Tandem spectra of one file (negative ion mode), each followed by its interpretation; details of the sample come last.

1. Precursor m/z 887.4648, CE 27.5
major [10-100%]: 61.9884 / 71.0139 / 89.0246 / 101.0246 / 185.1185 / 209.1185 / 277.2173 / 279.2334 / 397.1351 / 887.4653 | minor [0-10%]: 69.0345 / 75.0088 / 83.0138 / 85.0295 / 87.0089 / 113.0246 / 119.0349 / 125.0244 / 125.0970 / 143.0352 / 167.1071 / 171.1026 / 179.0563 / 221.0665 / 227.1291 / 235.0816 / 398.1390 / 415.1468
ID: Low-mass fragments fit 125.0244 C6H5O3-, 113.0246 C5H5O3-, 101.0246 C4H5O3-, 89.0246 C3H5O3-, 87.0089 C3H3O3-, 85.0295 C4H5O2-, 83.0138 C4H3O2-, 71.0139 C3H3O2-. Often a marker: 89.0246 (lactate); isomers are possible. Formula: undetermined. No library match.

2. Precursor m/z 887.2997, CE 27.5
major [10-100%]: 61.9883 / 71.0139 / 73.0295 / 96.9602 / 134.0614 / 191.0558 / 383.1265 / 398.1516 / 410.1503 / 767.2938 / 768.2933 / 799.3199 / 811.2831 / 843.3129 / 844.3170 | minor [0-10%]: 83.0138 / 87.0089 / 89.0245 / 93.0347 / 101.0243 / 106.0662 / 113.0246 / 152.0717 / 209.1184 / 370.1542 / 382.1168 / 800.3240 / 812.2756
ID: Mass differences fit CO2 to 843.3129. Low-mass fragments fit 152.0717 C8H10NO2-, 113.0246 C5H5O3-, 106.0662 C7H8N-, 101.0243 C4H5O3-, 93.0347 C6H5O-, 89.0245 C3H5O3-, 87.0089 C3H3O3-, 83.0138 C4H3O2-, 73.0295 C3H5O2-, 71.0139 C3H3O2-. Formula: undetermined. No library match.

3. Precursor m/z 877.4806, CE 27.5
major [10-100%]: 71.0139 [C3H3O2-] / 101.0246 [C4H5O3-] / 116.9287 / 197.1184 [C11H17O3-] / 255.2330 [C16H31O2-] / 877.4802 [precursor] | minor [0-10%]: 69.0345 [C4H5O-] / 73.0298 [C3H5O2-] / 83.0138 / 85.0295 [C4H5O2-] / 87.0090 [C3H3O3-] / 89.0245 [C3H5O3-] / 99.9259 / 113.0246 [C5H5O3-] / 119.0354 / 125.0247 [C6H5O3-] / 125.0972 / 161.0970 / 171.1023 [C9H15O3-] / 179.1074 [C11H15O2-] / 191.0551 / 198.1218 / 201.1136 / 221.0662 / 223.0982 [C12H15O4-] / 241.1074 / 397.1345 / 859.4724
ID: Tentative composition C43H73O18-.

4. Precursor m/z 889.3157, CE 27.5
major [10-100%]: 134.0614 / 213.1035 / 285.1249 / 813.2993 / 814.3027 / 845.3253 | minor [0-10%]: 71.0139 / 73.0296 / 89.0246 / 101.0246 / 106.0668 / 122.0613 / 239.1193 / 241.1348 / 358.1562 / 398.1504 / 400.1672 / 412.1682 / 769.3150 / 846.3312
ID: Mass differences fit CO2 to 845.3253. Low-mass fragments fit 122.0613 C7H8NO-, 73.0296 C3H5O2-, 71.0139 C3H3O2-. Formula: undetermined. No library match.

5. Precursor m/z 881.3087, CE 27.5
major [10-100%]: 67.0190 [C4H3O-] / 71.0138 [C3H3O2-] / 85.0296 [C4H5O2-] / 87.0088 [C3H3O3-] / 93.0347 [C6H5O-] / 99.0453 [C5H7O2-] / 101.0245 [C4H5O3-] / 111.0454 [C6H7O2-] / 125.0246 [C6H5O3-] / 134.0376 [C8H6O2-•] / 173.0455 [C7H9O5-] / 191.0563 [C7H11O6-] / 269.1029 [C13H17O6-] / 311.1146 [C15H19O7-] / 413.1458 [C19H25O10-] / 449.1454 [C22H25O10-] / 467.1560 [C22H27O11-] | minor [0-10%]: 73.0296 [C3H5O2-] / 96.9602 / 113.0245 [C5H5O3-] / 143.0349 [C6H7O4-] / 161.0457 [C6H9O5-] / 231.1030 [C14H15O3-] / 257.0823 [C15H13O4-] / 351.1445 / 414.1494 / 431.1349 [C22H23O9-] / 468.1569
ID: Tentative composition C41H53O21-.

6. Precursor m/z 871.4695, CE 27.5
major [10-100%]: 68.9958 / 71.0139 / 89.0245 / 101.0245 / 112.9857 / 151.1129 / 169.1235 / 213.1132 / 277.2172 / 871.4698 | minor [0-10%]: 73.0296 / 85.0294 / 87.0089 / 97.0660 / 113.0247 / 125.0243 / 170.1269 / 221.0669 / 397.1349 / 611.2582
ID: Low-mass fragments fit 169.1235 C10H17O2-, 151.1129 C10H15O-, 113.0247 C5H5O3-, 101.0245 C4H5O3-, 89.0245 C3H5O3-, 85.0294 C4H5O2-, 71.0139 C3H3O2-. Often a marker: 89.0245 (lactate); isomers are possible. Formula: undetermined. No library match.

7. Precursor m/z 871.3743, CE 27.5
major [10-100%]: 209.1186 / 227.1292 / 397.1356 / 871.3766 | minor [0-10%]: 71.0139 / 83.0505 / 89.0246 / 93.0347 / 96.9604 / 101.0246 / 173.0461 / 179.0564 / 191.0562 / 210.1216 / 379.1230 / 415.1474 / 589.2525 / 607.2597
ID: Low-mass fragments fit 101.0246 C4H5O3-, 89.0246 C3H5O3-, 71.0139 C3H3O2-. Formula: undetermined. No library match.

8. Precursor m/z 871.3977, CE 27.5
major [10-100%]: 93.0347 [C6H5O-] / 135.0454 [C8H7O2-] / 137.0246 [C7H5O3-] / 161.0245 [C9H5O3-] / 173.0456 [C7H9O5-] / 179.0351 [C9H7O4-] / 191.0562 [C7H11O6-] / 199.1342 [C11H19O3-] / 335.0772 [C16H15O8-] / 353.0881 [C16H17O9-] / 373.2595 [C20H37O6-] / 547.3130 [C27H47O11-] / 871.3974 [precursor] | minor [0-10%]: 71.0139 / 85.0296 [C4H5O2-] / 87.0088 / 96.9603 / 111.0452 [C6H7O2-] / 133.0296 [C8H5O2-] / 145.0297 [C9H5O2-] / 155.0349 [C7H7O4-] / 192.0595 / 497.1302 [C22H25O13-] / 548.3160
ID: Tentative composition C42H63O19-.

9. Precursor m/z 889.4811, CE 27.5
major [10-100%]: 71.0139 [C3H3O2-] / 89.0246 [C3H5O3-] / 101.0246 [C4H5O3-] / 171.1029 [C9H15O3-] / 277.2176 [C18H29O2-] / 379.1246 [C15H23O11-] / 397.1354 [C15H25O12-] | minor [0-10%]: 85.0296 [C4H5O2-] / 87.0088 [C3H3O3-] / 97.0298 / 113.0245 [C5H5O3-] / 119.0352 / 125.0246 [C6H5O3-] / 143.0349 / 161.0464 / 172.1065 / 179.0565 [C6H11O6-] / 235.0819 [C9H15O7-] / 278.2217 / 287.0773 / 305.0873 / 398.1372 / 415.1459 [C15H27O13-] / 569.2399
ID: Tentative composition C44H73O18-.

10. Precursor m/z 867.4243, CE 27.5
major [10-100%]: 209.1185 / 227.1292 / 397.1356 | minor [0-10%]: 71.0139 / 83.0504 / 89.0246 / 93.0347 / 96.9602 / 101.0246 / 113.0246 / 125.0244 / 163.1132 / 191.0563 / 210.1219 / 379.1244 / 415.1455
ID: Low-mass fragments fit 101.0246 C4H5O3-, 89.0246 C3H5O3-, 83.0504 C5H7O-, 71.0139 C3H3O2-. Formula: undetermined. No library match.

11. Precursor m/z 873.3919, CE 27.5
major [10-100%]: 211.1341 [C12H19O3-] / 229.1446 [C12H21O4-] / 255.0300 / 283.0252 / 329.2336 [C18H33O5-] / 446.0858 [C21H18O11-•] | minor [0-10%]: 96.9602 / 171.1027 [C9H15O3-] / 183.1390 / 191.0563 [C7H11O6-] / 330.2365 / 447.0908
ID: Tentative composition C45H61O17-.

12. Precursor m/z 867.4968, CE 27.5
major [10-100%]: 71.0139 [C3H3O2-] / 89.0245 [C3H5O3-] / 101.0246 [C4H5O3-] / 171.1028 [C9H15O3-] / 255.2332 [C16H31O2-] / 379.1247 [C15H23O11-] / 397.1355 [C15H25O12-] | minor [0-10%]: 61.9884 / 85.0296 [C4H5O2-] / 87.0089 [C3H3O3-] / 113.0246 [C5H5O3-] / 119.0349 / 125.0245 [C6H5O3-] / 161.0459 [C6H9O5-] / 172.1059 / 235.0825 [C9H15O7-] / 256.2372 / 398.1378 / 415.1474 [C15H27O13-] / 551.2350 [C24H39O14-] / 653.3773 [C31H57O14-]
ID: Tentative composition C42H75O18-.

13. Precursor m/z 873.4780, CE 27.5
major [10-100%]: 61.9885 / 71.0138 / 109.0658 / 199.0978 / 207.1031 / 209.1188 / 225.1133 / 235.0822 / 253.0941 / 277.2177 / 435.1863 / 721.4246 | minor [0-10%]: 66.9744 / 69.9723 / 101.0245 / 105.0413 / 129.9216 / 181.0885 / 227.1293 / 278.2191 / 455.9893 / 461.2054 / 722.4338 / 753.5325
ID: Low-mass fragments fit 109.0658 C7H9O-, 101.0245 C4H5O3-, 71.0138 C3H3O2-. Formula: undetermined. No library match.

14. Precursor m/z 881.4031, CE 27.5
major [10-100%]: 71.0139 [C3H3O2-] / 73.0295 [C3H5O2-] / 85.0296 [C4H5O2-] / 89.0246 [C3H5O3-] / 101.0245 [C4H5O3-] / 113.0246 [C5H5O3-] / 161.0457 [C6H9O5-] / 209.1184 [C12H17O3-] / 227.1291 [C12H19O4-] / 253.0932 [C9H17O8-] / 331.1762 [C16H27O7-] / 373.1869 [C18H29O8-] | minor [0-10%]: 83.0140 [C4H3O2-] / 83.0503 / 99.0089 / 119.0351 / 179.0563 / 191.0563 [C7H11O6-] / 210.1217 / 313.1660
ID: Tentative composition C40H65O21-.

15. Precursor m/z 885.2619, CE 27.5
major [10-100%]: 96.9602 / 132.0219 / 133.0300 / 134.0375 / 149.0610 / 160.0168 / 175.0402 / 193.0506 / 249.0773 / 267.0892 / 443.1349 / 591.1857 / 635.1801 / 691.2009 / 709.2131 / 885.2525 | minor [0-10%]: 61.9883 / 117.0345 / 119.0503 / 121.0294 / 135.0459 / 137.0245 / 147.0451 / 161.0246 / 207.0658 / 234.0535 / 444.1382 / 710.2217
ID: Low-mass fragments fit 121.0294 C7H5O2-, 117.0345 C8H5O-. Formula: undetermined. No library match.

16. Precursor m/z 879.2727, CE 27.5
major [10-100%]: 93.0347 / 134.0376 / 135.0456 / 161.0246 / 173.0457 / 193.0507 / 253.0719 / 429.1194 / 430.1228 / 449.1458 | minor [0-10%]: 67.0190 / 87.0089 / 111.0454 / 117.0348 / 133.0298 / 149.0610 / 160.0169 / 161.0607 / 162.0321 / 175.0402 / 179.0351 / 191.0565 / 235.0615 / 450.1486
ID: Low-mass fragments fit 173.0457 C7H9O5-, 93.0347 C6H5O-, 87.0089 C3H3O3-, 67.0190 C4H3O-. Often a marker: 93.0347 (phenolate); isomers are possible. Formula: undetermined. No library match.

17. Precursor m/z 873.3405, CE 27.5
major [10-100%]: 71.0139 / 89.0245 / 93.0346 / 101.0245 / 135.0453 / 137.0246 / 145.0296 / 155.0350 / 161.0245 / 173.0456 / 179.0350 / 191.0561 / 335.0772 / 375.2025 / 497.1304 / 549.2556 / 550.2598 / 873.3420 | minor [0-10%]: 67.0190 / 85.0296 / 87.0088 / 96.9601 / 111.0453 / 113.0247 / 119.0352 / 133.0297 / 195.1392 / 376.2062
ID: Low-mass fragments fit 155.0350 C7H7O4-, 119.0352 C4H7O4-, 113.0247 C5H5O3-, 111.0453 C6H7O2-, 101.0245 C4H5O3-, 93.0346 C6H5O-, 89.0245 C3H5O3-, 85.0296 C4H5O2-, 71.0139 C3H3O2-, 67.0190 C4H3O-. Often a marker: 93.0346 (phenolate), 89.0245 (lactate); isomers are possible. Formula: undetermined. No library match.

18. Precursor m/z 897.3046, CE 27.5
major [10-100%]: 71.0139 [C3H3O2-] / 284.0327 [C15H8O6-•] / 299.0563 [C16H11O6-] / 331.1766 [C16H27O7-] / 391.1974 [C18H31O9-] / 461.1093 [C22H21O11-] | minor [0-10%]: 73.0295 [C3H5O2-] / 85.0295 [C4H5O2-] / 89.0246 [C3H5O3-] / 101.0245 [C4H5O3-] / 113.0247 [C5H5O3-] / 133.0298 [C8H5O2-] / 161.0453 / 187.1340 [C10H19O3-] / 256.0379 / 269.0454 / 283.0255 / 298.0483 / 300.0599 / 349.1874 [C16H29O8-] / 462.1127
ID: Tentative composition C41H53O22-.

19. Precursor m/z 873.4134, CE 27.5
major [10-100%]: 135.0454 [C8H7O2-] / 191.0563 [C7H11O6-] / 353.0880 [C16H17O9-] / 873.4131 [precursor] | minor [0-10%]: 85.0296 [C4H5O2-] / 93.0347 [C6H5O-] / 161.0245 [C9H5O3-] / 173.0456 [C7H9O5-] / 179.0351 [C9H7O4-] / 192.0594
ID: Tentative composition C42H65O19-.

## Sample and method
Species named by the depositors: Juncus setchuensis
Instrument: Q Exactive
Title: Reference metabolome of Juncus setchuensis, several tissues, redundant spectra removed
